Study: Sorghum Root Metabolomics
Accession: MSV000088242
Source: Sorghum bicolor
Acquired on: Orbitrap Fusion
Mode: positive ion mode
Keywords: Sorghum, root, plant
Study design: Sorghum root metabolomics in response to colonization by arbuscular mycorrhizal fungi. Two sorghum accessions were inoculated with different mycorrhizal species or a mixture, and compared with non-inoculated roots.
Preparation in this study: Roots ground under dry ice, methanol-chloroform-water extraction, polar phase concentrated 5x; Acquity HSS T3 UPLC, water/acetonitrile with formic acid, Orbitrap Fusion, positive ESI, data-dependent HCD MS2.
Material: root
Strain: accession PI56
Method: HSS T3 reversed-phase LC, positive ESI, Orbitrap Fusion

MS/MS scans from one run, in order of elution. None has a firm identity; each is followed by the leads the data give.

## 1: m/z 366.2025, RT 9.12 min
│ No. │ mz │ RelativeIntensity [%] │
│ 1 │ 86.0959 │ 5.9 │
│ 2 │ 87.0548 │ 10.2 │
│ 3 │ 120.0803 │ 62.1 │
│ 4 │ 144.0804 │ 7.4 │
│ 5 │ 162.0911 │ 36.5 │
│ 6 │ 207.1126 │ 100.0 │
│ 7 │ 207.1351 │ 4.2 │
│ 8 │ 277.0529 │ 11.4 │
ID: C18H28N3O5+; most likely C18H27N3O5 as [M+H]+. No structure assigned. Likely class: Polypeptides.
Fragment ions: m/z 207.1126 C11H15N2O2+; m/z 162.0911 C10H12NO+; m/z 144.0804 C10H10N+; m/z 120.0803 C8H10N+; m/z 87.0548 C3H7N2O+; m/z 86.0959 C5H12N+
Structure candidates for C18H27N3O5 [M+H]+, most likely first: Ser-Phe-Leu, CC(C)CC(NC(=O)C(Cc1ccccc1)NC(=O)C(N)CO)C(=O)O, p=23%; Ser-Phe-Ile, CCC(C)C(NC(=O)C(Cc1ccccc1)NC(=O)C(N)CO)C(=O)O, p=15%; other, p=62%

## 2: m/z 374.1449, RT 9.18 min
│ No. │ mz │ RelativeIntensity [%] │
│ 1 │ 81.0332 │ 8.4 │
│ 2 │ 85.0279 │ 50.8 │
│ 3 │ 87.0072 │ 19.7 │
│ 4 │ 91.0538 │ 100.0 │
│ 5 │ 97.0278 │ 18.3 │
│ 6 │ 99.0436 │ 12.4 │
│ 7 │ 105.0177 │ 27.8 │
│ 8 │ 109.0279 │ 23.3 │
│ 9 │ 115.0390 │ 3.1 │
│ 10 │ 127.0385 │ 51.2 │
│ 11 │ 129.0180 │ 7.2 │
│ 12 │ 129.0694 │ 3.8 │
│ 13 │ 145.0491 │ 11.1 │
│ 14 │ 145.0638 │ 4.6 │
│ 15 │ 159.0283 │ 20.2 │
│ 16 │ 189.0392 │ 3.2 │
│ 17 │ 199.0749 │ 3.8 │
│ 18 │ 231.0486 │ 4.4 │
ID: [M+NH4]+ of C16H20O9; a weak lead is O=C(O)CC(=O)OCC1OC(OCc2ccccc2)C(O)C(O)C1O or something close to it. Likely class: Organooxygen compounds.
Fragment ions: m/z 231.0486 C9H11O7+; m/z 159.0283 C6H7O5+; m/z 145.0638 C10H9O+; m/z 145.0491 C6H9O4+; m/z 129.0180 C5H5O4+; m/z 127.0385 C6H7O3+; m/z 109.0279 C6H5O2+; m/z 105.0177 C3H5O4+; m/z 99.0436 C5H7O2+; m/z 97.0278 C5H5O2+; m/z 91.0538 C7H7+; m/z 87.0072 C3H3O3+; m/z 85.0279 C4H5O2+; m/z 81.0332 C5H5O+
Structure candidates for C16H20O9 [M+NH4]+, most likely first: O=C(O)CC(=O)OCC1OC(OCc2ccccc2)C(O)C(O)C1O, p=55%; other, p=45%

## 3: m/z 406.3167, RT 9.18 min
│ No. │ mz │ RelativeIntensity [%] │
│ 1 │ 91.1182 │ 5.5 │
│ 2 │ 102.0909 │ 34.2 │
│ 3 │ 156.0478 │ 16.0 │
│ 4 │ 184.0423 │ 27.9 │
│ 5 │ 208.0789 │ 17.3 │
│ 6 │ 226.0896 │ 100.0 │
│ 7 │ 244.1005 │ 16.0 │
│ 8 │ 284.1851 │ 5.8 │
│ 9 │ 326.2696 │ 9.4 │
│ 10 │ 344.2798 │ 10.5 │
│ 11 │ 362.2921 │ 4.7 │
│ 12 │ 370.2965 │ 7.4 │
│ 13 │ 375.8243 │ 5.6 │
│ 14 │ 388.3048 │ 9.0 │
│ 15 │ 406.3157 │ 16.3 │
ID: The ion is C21H44NO6+. This scan alone may not settle the call. Some main peaks are unassigned, so the spectrum may be mixed.

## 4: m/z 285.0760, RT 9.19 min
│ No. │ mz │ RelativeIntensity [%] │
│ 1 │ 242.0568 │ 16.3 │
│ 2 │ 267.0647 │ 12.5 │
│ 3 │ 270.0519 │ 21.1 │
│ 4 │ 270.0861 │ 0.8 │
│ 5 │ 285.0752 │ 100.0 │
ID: [M+H]+ of C16H12O5; a weak lead is Acacetin, COc1ccc(-c2cc(=O)c3c(O)cc(O)cc3o2)cc1 or something close to it.
Fragment ions: m/z 285.0752 C16H13O5+ (precursor); m/z 270.0519 C15H10O5+•; m/z 267.0647 C16H11O4+ (H2O lost); m/z 242.0568 C14H10O4+•
Structure candidates for C16H12O5 [M+H]+, most likely first: Acacetin, COc1ccc(-c2cc(=O)c3c(O)cc(O)cc3o2)cc1, p=21%; Genkwanin, COc1cc(O)c2c(=O)cc(-c3ccc(O)cc3)oc2c1, p=8%; other, p=71%

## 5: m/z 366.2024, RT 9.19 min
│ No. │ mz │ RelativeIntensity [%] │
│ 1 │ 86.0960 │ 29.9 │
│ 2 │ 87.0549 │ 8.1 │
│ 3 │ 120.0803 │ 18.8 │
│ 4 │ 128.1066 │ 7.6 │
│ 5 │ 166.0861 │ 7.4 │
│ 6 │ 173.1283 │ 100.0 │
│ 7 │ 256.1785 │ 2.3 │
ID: [M+H]+ of C18H27N3O5; a weak lead is Ser-Leu-Phe, CC(C)CC(NC(=O)C(N)CO)C(=O)NC(Cc1ccccc1)C(=O)O or something close to it. Likely class: Polypeptides.
Fragment ions: m/z 173.1283 C8H17N2O2+; m/z 166.0861 C9H12NO2+; m/z 128.1066 C7H14NO+; m/z 120.0803 C8H10N+; m/z 87.0549 C3H7N2O+; m/z 86.0960 C5H12N+
Structure candidates for C18H27N3O5 [M+H]+, most likely first: Ser-Leu-Phe, CC(C)CC(NC(=O)C(N)CO)C(=O)NC(Cc1ccccc1)C(=O)O, p=26%; Ser-Ile-Phe, CCC(C)C(NC(=O)C(N)CO)C(=O)NC(Cc1ccccc1)C(=O)O, p=7%; other, p=67%

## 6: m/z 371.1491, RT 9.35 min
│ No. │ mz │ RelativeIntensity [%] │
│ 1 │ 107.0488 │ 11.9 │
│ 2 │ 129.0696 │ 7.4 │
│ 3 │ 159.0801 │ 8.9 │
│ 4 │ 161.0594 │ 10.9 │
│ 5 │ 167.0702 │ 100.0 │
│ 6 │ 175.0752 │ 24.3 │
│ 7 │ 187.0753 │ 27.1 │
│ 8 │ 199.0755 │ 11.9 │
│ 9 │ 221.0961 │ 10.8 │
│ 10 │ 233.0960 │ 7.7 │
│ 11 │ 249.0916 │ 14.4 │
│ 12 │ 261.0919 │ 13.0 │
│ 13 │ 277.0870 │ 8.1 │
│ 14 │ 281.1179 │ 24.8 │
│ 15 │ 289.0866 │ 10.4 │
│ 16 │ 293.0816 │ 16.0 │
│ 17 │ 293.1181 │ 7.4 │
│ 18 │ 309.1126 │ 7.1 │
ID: Ion formula probably C21H23O6+.
Fragment ions: m/z 233.0960 C17H13O+; m/z 221.0961 C16H13O+; m/z 199.0755 C13H11O2+; m/z 187.0753 C12H11O2+; m/z 175.0752 C11H11O2+; m/z 167.0702 C9H11O3+; m/z 161.0594 C10H9O2+; m/z 159.0801 C11H11O+; m/z 129.0696 C10H9+; m/z 107.0488 C7H7O+
Structure candidates for C21H24O7 [M+H-H2O]+, most likely first: Simulanol, COc1cc(C2Oc3c(OC)cc(C=CCO)cc3C2CO)cc(OC)c1O, p=20%; other, p=80%

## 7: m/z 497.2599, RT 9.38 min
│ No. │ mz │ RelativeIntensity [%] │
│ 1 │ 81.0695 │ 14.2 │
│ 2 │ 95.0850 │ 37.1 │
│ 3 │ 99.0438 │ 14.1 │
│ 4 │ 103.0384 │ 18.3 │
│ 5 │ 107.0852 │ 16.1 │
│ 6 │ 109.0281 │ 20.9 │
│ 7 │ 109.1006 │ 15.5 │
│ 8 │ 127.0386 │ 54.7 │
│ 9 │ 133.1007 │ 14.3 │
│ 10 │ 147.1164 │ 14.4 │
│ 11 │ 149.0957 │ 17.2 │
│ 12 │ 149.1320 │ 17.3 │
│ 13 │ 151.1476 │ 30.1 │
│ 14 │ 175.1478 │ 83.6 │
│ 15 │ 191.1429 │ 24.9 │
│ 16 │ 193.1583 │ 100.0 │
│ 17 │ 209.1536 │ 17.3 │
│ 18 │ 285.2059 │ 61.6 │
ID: C22H41O12+; most likely C22H40O12 as [M+H]+. No structure assigned.
Fragment ions: m/z 285.2059 C16H29O4+; m/z 209.1536 C13H21O2+; m/z 193.1583 C13H21O+; m/z 191.1429 C13H19O+; m/z 175.1478 C13H19+; m/z 151.1476 C11H19+; m/z 149.1320 C11H17+; m/z 149.0957 C10H13O+; m/z 147.1164 C11H15+; m/z 133.1007 C10H13+; m/z 127.0386 C6H7O3+; m/z 109.1006 C8H13+; m/z 109.0281 C6H5O2+; m/z 107.0852 C8H11+; m/z 103.0384 C4H7O3+; m/z 99.0438 C5H7O2+; m/z 95.0850 C7H11+; m/z 81.0695 C6H9+

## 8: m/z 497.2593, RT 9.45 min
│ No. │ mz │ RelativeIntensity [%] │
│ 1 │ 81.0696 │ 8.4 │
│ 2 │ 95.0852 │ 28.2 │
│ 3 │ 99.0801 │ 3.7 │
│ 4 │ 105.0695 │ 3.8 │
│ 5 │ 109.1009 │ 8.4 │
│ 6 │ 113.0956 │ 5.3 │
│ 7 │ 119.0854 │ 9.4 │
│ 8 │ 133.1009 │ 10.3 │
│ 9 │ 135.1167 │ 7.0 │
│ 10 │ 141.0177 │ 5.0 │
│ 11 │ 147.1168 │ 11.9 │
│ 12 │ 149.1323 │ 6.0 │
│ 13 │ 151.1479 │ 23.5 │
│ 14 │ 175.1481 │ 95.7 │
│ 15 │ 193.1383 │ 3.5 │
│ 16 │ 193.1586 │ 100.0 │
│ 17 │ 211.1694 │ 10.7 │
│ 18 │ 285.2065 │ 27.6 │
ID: C22H41O12+; most likely C22H40O12 as [M+H]+. No structure assigned. Likely class: Fatty Acyls.
Fragment ions: m/z 211.1694 C13H23O2+; m/z 193.1586 C13H21O+; m/z 175.1481 C13H19+; m/z 151.1479 C11H19+; m/z 149.1323 C11H17+; m/z 147.1168 C11H15+; m/z 141.0177 C6H5O4+; m/z 135.1167 C10H15+; m/z 133.1009 C10H13+; m/z 119.0854 C9H11+; m/z 113.0956 C7H13O+; m/z 109.1009 C8H13+; m/z 95.0852 C7H11+; m/z 81.0696 C6H9+
